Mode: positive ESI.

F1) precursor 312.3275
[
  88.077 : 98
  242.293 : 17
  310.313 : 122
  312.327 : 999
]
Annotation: Ion formula C20H42NO+; adduct and structure open. A better scan would help confirm this. Eluted at 566 s.

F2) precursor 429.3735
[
  137.096 : 109 (C9H13O+)
  149.100 : 77
  159.119 : 76
  163.113 : 136
  164.083 : 116 (C10H12O2+•)
  165.090 : 999 (C10H13O2+)
  166.093 : 104
  173.132 : 82 (C13H17+)
  175.115 : 50
  177.090 : 190 (C11H13O2+)
  189.127 : 77 (C13H17O+)
  191.105 : 180
  192.108 : 56
  205.123 : 236 (C13H17O2+)
  206.122 : 54
  219.136 : 68
  233.155 : 50
  261.183 : 52
  429.372 : 166 (C29H49O2+ precursor)
]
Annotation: C29H49O2+; most likely C29H48O2 as [M+H]+. No structure assigned. Likely class: Prenol lipids. Estimated probability 0.73. Eluted at 573 s.
Chance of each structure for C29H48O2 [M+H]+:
  C=C(C)CCCC(C)CCCC(C)CCCC1(C)CCc2c(C)c(O)c(C)c(C)c2O1, p=0.30
  C=C(C)C(CCC(C)CCCC(C)C)CCC1(C)CCc2c(C)c(O)c(C)c(C)c2O1, p=0.03
  none of these, p=0.67

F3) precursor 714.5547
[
  245.229 : 48
  250.253 : 103 (C17H32N+)
  262.254 : 999 (C18H32N+)
  263.257 : 204
  272.260 : 53
  280.264 : 129 (C18H34NO+)
  504.481 : 62
  516.482 : 238
  517.483 : 107
  518.493 : 64 (C34H64NO2+)
  534.491 : 184 (C34H64NO3+)
  535.493 : 82
  696.543 : 76 (C40H74NO8+ loss of H2O)
]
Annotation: Tentatively the lipid HexCer 34:2;O3 (C40H75NO9, [M+H]+). Estimated probability 0.53. Eluted at 597 s.

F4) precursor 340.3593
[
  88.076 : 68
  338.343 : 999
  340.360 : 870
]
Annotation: By mass alone: 88.076 C4H10NO+. Candidate ion formulas, none certain: C22H46NO+, score 0.54. Top candidate: [M+H]+ of C22H45NO. Eluted at 604 s.

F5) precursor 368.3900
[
  128.110 : 28
  144.138 : 166 (C8H18NO+)
  145.144 : 43
  174.988 : 27
  368.390 : 999 (C24H50NO+ precursor)
]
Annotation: Ion formula C24H50NO+; adduct and structure open. Estimated probability 0.92. Eluted at 621 s.
Chance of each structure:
  cethexonium, CCCCCCCCCCCCCCCC[N+](C)(C)C1CCCCC1O as [M]+, p=0.30
  N-hexadecyloctanamide, CCCCCCCCCCCCCCCCNC(=O)CCCCCCC as [M+H]+, p=0.07
  none of these, p=0.63

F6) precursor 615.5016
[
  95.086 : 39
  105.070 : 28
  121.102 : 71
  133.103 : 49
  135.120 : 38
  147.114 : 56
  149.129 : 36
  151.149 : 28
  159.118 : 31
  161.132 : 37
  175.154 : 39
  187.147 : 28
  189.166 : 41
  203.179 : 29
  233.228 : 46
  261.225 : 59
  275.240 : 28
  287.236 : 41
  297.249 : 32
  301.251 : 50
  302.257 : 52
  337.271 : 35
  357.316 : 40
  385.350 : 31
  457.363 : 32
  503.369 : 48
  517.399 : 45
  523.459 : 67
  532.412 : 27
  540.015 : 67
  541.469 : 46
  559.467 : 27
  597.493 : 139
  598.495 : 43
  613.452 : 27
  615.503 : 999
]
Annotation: By mass alone: 161.132 C12H17+, 159.118 C12H15+, 151.149 C11H19+, 105.070 C8H9+, 95.086 C7H11+. Eluted at 625 s.

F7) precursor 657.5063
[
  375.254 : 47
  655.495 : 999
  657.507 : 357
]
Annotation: Best ion formula, uncertain: C39H70NaO6+. This spectrum alone may not be enough to confirm it. Eluted at 647 s.

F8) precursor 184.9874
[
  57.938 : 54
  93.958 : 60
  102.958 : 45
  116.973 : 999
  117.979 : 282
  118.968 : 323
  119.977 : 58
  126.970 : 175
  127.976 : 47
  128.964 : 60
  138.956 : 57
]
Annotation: Reads as inorganic or metal-containing ion. Estimated probability 0.80. Eluted at 703 s.

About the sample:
Source given for the study: food metagenome
Acquired on: maXis
Preparation in this study: Standard ethanol extraction; C18 reversed-phase UHPLC on a Bruker maXis Impact, positive-mode LC-MS/MS.
Sample: extract: ethanol; material: Nekton recovering supplement for insect eating birds; method: C18 RP-UHPLC, positive mode, maXis Impact
Dataset: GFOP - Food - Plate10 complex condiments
Tags: Global FoodOmics, GFOP, food, complex, condiment, metabolome
